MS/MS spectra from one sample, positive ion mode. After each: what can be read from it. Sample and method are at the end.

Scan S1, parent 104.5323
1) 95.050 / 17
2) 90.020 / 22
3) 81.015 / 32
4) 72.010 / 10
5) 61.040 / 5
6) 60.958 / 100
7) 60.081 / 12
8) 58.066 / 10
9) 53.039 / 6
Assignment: No formula scored well. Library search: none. RT = 373 s

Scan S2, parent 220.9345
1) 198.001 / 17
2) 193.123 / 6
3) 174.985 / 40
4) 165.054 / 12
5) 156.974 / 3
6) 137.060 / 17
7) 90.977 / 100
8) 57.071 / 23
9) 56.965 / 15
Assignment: Reads as inorganic or metal-containing ion. (p = 0.80). RT = 374 s

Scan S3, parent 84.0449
1) 84.045 / 100 [C4H6NO+ (precursor)]
2) 78.961 / 1
3) 56.050 / 21 [C3H6N+]
Assignment: Composition C4H6NO+; not identified further. This scan alone may not settle the call. (p = 0.97). RT = 374 s

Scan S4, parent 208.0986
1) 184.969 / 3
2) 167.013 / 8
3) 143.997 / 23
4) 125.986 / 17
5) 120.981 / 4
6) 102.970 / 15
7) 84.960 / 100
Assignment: Likely calcium adduct ion: CaC5H18N3O3+. (p = 0.67). RT = 375 s

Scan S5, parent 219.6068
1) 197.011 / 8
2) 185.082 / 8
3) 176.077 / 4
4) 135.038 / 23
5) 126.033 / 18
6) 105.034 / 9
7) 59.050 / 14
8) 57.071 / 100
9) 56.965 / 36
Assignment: No formula scored well. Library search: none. RT = 374 s

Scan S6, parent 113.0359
1) 113.035 / 100 [C4H5N2O2+ (precursor)]
2) 96.008 / 27 [C4H2NO2+]
3) 95.024 / 4 [C4H3N2O+]
4) 90.001 / 1
5) 86.061 / 3
6) 71.003 / 2
7) 70.999 / 2
8) 70.029 / 38 [C3H4NO+]
9) 69.034 / 30
10) 68.050 / 2
Assignment: [M+H]+ of C4H4N2O2; best candidate, uncertain: Uracil, O=c1cc[nH]c(=O)[nH]1. (p = 0.52). RT = 374 s.
Chance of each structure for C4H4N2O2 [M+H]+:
  0.52 Uracil, O=c1cc[nH]c(=O)[nH]1
  0.48 other

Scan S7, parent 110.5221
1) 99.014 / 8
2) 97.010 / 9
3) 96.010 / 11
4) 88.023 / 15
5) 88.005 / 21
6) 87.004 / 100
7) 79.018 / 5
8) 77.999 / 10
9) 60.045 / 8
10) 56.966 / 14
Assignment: No formula scored well. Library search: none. RT = 373 s

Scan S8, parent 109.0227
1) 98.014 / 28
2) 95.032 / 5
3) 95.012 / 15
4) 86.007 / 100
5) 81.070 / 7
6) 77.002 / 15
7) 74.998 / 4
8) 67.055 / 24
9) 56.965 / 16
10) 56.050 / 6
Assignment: No formula scored well. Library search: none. RT = 375 s

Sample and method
MS platform: Q Exactive Plus
Study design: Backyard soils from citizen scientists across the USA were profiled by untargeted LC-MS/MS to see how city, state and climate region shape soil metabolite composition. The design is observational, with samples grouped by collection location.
State: NC
Material: backyard soil
Setting: city: Rural Hall
Method: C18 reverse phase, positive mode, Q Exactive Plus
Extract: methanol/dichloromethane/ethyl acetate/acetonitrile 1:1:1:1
Title: Universtiy of Oklahoma USA soils 2019
